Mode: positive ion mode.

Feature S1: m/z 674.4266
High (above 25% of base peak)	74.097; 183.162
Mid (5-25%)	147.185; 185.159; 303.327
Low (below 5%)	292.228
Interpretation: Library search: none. Ranked ion formulas (unconfirmed): C38H60NO9+, score 0.45. By mass alone: 74.097 C4H12N+. RT = 223 s

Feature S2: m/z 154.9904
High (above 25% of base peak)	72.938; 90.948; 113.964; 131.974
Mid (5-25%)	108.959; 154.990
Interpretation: Likely inorganic or metal-containing ion. RT = 223 s

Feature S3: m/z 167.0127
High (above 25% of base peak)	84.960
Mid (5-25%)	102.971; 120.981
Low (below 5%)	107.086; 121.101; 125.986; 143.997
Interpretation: Likely inorganic or metal-containing ion. RT = 226 s

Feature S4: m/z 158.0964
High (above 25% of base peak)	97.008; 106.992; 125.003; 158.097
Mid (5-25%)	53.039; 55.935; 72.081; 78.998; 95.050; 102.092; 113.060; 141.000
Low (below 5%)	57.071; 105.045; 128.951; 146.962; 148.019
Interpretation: Best ion formula, uncertain: C11H12N+. Possibly formed in the source. Much of the strong signal is not assigned to this ion. RT = 227 s

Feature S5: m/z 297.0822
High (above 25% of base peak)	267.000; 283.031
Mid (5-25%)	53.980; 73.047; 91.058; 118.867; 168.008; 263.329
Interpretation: Likely iron adduct ion: FeC10H25O4S+. RT = 227 s

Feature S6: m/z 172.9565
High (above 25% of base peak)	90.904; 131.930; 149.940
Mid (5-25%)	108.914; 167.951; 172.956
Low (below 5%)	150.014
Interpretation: Likely inorganic or metal-containing ion. RT = 229 s

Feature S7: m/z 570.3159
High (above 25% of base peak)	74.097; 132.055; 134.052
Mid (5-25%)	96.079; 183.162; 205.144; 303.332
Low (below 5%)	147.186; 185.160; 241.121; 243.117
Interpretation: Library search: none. Ranked ion formulas (unconfirmed): C27H50NNaO8P+, score 0.19. By mass alone: 74.097 C4H12N+. RT = 229 s

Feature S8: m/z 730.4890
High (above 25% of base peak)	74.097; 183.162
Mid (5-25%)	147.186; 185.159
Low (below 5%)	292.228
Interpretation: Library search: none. Ranked ion formulas (unconfirmed): C42H68NO9+, score 0.51. Top candidate: [M+H]+ of C42H67NO9. By mass alone: 74.097 C4H12N+. RT = 231 s

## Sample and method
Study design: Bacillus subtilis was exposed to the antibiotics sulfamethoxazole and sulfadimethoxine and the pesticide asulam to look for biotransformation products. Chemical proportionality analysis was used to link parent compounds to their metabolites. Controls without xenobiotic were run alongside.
Run type: pooled QC
Study: ChemProp2-Xenobiotic Metabolism
Tags: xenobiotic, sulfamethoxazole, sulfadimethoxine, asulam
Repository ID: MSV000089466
